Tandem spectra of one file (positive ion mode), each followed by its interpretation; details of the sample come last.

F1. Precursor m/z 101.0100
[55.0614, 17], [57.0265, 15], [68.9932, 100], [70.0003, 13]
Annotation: Likely inorganic or metal-containing ion. A better scan would help confirm this. Observed at 1.6 min.

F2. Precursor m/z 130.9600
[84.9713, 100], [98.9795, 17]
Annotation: Likely inorganic or metal-containing ion. Observed at 1.6 min.

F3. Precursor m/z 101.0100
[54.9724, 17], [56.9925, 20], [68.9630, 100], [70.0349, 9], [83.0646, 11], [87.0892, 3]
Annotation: Likely inorganic or metal-containing ion. A better scan would help confirm this. Observed at 1.6 min.

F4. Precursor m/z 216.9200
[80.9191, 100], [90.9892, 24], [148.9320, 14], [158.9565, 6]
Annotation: Likely inorganic or metal-containing ion. A better scan would help confirm this. Observed at 1.7 min.

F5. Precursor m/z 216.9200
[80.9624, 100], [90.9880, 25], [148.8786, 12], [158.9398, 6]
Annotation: Likely inorganic or metal-containing ion. Observed at 1.7 min.

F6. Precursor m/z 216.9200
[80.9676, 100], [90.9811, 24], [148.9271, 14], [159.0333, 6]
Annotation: Likely inorganic or metal-containing ion. Observed at 1.7 min.

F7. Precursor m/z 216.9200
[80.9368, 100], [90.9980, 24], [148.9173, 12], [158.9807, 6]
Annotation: Likely inorganic or metal-containing ion. A better scan would help confirm this. Observed at 1.8 min.

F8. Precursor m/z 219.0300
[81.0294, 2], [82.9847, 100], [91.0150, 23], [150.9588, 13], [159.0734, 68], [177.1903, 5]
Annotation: Likely inorganic or metal-containing ion. A better scan would help confirm this. Observed at 1.8 min.

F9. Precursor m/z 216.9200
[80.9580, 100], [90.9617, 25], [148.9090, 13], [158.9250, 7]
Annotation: Likely inorganic or metal-containing ion. A better scan would help confirm this. Observed at 1.8 min.

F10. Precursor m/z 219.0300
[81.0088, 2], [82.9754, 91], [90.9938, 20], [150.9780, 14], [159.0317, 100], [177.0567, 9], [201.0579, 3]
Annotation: Likely inorganic or metal-containing ion. A better scan would help confirm this. Observed at 1.8 min.

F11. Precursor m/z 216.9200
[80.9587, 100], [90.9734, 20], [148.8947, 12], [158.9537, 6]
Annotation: Likely inorganic or metal-containing ion. A better scan would help confirm this. Observed at 1.8 min.

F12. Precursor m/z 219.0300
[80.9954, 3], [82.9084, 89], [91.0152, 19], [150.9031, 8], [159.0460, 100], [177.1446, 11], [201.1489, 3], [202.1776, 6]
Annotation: Likely inorganic or metal-containing ion. A better scan would help confirm this. Observed at 1.8 min.

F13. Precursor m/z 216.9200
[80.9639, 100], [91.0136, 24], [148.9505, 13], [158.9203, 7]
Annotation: Likely inorganic or metal-containing ion. Observed at 1.8 min.

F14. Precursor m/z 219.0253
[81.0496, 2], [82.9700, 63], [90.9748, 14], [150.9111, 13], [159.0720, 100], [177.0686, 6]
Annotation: Likely inorganic or metal-containing ion. A better scan would help confirm this. Observed at 1.8 min.

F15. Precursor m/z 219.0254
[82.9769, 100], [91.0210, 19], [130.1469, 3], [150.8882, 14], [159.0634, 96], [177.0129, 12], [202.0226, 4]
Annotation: Likely inorganic or metal-containing ion. A better scan would help confirm this. Observed at 1.8 min.

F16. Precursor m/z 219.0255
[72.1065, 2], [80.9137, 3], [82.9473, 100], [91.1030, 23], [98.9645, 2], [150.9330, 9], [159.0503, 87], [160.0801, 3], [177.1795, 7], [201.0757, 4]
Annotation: Likely inorganic or metal-containing ion. A better scan would help confirm this. Observed at 1.8 min.

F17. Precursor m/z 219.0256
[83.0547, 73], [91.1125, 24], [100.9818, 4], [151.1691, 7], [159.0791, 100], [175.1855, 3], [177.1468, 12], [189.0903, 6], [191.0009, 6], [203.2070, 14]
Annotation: Likely inorganic or metal-containing ion. A better scan would help confirm this. Observed at 1.9 min.

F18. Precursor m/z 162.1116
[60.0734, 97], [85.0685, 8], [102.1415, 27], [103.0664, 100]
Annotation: Ion formula probably C7H16NO3+. A better scan would help confirm this. Some main peaks are unassigned, so the spectrum may be mixed. Observed at 1.9 min.

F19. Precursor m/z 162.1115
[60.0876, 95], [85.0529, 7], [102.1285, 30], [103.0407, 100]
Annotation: Ion formula probably C7H16NO3+. A better scan would help confirm this. Some main peaks are unassigned, so the spectrum may be mixed. Observed at 1.9 min.

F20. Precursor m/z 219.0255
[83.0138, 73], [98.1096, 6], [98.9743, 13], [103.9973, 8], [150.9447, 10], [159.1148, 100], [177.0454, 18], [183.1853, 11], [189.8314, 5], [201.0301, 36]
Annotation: Likely inorganic or metal-containing ion. A better scan would help confirm this. Observed at 1.9 min.

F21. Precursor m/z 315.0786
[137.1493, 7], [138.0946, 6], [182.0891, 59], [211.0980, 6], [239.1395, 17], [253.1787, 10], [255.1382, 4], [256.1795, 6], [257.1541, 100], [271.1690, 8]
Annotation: Ion formula probably C10H16N2NaO8+. A better scan would help confirm this. Some main peaks are unassigned, so the spectrum may be mixed. Observed at 1.9 min.

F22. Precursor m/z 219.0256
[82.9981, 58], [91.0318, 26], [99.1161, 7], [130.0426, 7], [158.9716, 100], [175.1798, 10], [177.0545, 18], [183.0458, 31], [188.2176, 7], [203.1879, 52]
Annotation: Likely inorganic or metal-containing ion. A better scan would help confirm this. Observed at 1.9 min.

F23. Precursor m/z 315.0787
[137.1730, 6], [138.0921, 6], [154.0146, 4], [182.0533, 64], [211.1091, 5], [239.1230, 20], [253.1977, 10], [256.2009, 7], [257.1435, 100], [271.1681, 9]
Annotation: The ion is C10H16N2NaO8+. A better scan would help confirm this. Some main peaks are unassigned, so the spectrum may be mixed. Observed at 1.9 min.

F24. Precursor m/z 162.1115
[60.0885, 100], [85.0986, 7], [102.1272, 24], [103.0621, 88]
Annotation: The ion is C7H16NO3+. A better scan would help confirm this. Observed at 1.9 min.

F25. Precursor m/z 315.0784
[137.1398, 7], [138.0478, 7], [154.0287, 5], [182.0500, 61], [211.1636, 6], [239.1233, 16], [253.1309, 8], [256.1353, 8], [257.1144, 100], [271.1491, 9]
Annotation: The ion is C10H16N2NaO8+. A better scan would help confirm this. Some main peaks are unassigned, so the spectrum may be mixed. Observed at 1.9 min.

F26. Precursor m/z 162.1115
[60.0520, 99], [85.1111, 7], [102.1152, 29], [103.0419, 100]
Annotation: The ion is C7H16NO3+. A better scan would help confirm this. Some main peaks are unassigned, so the spectrum may be mixed. Observed at 1.9 min.

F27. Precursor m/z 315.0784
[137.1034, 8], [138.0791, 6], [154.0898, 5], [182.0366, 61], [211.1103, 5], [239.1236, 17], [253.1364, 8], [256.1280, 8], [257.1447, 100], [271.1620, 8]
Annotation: Ion formula probably C10H16N2NaO8+. A better scan would help confirm this. Some main peaks are unassigned, so the spectrum may be mixed. Observed at 1.9 min.

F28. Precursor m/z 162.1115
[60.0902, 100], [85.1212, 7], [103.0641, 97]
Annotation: Ion formula probably C7H16NO3+. A better scan would help confirm this. Some main peaks are unassigned, so the spectrum may be mixed. Observed at 1.9 min.

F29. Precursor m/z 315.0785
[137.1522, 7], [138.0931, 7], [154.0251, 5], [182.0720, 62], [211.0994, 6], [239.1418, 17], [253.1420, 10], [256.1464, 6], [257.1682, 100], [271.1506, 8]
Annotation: The ion is C10H16N2NaO8+. A better scan would help confirm this. Some main peaks are unassigned, so the spectrum may be mixed. Observed at 1.9 min.

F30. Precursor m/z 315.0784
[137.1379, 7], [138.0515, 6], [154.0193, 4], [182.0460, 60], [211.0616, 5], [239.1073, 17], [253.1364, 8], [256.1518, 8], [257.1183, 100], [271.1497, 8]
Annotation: The ion is C10H16N2NaO8+. A better scan would help confirm this. Some main peaks are unassigned, so the spectrum may be mixed. Observed at 1.9 min.

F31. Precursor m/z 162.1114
[60.0796, 98] "C3H10N+", [85.0320, 7], [102.1144, 29], [103.0754, 100] "C5H11O2+"
Annotation: Ion formula probably C7H16NO3+. A better scan would help confirm this. Observed at 1.9 min.

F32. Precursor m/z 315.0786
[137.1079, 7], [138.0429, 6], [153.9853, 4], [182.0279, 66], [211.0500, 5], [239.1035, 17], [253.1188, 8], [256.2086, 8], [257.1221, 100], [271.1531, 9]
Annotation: The ion is C10H16N2NaO8+. A better scan would help confirm this. Some main peaks are unassigned, so the spectrum may be mixed. Observed at 2.0 min.

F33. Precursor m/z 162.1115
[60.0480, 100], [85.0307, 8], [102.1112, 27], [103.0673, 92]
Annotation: Ion formula probably C7H16NO3+. A better scan would help confirm this. Some main peaks are unassigned, so the spectrum may be mixed. Observed at 2.0 min.

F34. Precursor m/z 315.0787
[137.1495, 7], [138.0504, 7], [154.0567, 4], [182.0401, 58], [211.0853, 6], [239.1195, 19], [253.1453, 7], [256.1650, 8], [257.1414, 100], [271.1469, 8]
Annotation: Ion formula probably C10H16N2NaO8+. A better scan would help confirm this. Some main peaks are unassigned, so the spectrum may be mixed. Observed at 2.0 min.

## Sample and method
Organism: Homo sapiens
MS platform: LTQ Orbitrap Velos (Thermo Scientific)
Preparation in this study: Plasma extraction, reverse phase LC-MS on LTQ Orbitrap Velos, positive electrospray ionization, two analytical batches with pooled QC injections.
Run details: material: maternal plasma
Data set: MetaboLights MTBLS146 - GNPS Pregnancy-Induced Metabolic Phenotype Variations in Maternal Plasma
